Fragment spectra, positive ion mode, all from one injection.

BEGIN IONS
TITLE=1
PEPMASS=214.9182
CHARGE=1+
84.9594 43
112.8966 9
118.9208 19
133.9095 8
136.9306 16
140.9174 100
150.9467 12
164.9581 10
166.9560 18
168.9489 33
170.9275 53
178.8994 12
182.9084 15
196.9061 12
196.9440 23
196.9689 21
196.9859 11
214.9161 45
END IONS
Reads as inorganic or metal-containing ion. A better scan would help confirm this. (p = 0.70). Elutes at 24.7 min.

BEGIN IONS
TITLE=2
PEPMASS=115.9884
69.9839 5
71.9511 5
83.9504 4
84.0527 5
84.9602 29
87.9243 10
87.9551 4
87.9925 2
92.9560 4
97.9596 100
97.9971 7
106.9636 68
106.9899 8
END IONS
Reads as inorganic or metal-containing ion. (p = 0.80). Elutes at 24.7 min.

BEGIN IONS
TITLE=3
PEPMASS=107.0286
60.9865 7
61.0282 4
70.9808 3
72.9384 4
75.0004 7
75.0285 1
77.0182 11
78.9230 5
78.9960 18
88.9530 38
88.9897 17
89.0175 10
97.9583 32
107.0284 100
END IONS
Mass differences fit H2O to 89.0175, C2H4 to 78.9960, CH2O to 77.0182, C2H6O to 60.9865. Formula: undetermined. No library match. Elutes at 24.7 min.

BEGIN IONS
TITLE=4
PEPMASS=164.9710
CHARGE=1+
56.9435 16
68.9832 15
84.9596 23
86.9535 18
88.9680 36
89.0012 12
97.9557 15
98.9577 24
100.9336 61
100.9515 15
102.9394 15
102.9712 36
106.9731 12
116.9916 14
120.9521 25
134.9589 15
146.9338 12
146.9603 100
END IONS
Reads as inorganic or metal-containing ion. (p = 0.80). Elutes at 24.8 min.

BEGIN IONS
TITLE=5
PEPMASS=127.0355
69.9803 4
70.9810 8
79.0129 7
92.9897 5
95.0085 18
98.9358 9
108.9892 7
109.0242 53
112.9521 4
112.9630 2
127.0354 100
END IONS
Mass differences fit H2O to 109.0242, CH4O to 95.0085. Formula: undetermined. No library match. Elutes at 24.8 min.

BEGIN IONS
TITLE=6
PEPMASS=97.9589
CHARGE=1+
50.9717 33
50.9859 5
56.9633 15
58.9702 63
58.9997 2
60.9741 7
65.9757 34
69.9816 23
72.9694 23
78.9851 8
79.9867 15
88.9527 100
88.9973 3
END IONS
Reads as inorganic or metal-containing ion. (p = 0.80). Elutes at 24.9 min.

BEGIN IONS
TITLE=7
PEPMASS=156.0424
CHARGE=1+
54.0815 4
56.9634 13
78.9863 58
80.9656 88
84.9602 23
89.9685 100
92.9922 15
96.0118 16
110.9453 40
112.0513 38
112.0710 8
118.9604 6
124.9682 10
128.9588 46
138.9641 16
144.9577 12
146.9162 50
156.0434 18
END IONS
Tentative composition C5H11KNO2+. Another ion of the same compound would help confirm this. Much of the strong signal is not assigned to this ion. Elutes at 24.9 min.

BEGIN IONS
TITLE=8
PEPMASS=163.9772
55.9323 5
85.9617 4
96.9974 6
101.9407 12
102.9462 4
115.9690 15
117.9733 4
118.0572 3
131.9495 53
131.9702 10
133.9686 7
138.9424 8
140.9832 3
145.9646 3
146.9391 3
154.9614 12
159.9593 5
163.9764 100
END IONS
Reads as inorganic or metal-containing ion. (p = 0.80). Elutes at 24.9 min.

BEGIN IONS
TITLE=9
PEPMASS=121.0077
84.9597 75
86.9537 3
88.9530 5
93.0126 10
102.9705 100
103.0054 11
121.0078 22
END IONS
Reads as inorganic or metal-containing ion. (p = 0.80). Elutes at 25.0 min.

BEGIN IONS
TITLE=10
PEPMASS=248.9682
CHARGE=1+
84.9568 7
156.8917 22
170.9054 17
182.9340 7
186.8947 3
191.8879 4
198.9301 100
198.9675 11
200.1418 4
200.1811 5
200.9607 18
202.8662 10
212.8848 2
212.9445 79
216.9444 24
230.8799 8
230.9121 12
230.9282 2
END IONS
Reads as inorganic or metal-containing ion. (p = 0.80). Elutes at 25.0 min.

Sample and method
Instrument: 6545 Q-TOF LC/MS
Study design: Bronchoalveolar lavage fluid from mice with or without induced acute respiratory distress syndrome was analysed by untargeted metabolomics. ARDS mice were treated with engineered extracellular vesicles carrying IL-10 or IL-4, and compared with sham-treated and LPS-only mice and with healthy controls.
Run type: blank
Title: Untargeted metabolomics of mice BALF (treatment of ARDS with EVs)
Keywords: BALF, Mouse, ARDS, Lung inflammation, Extracellular vesicles
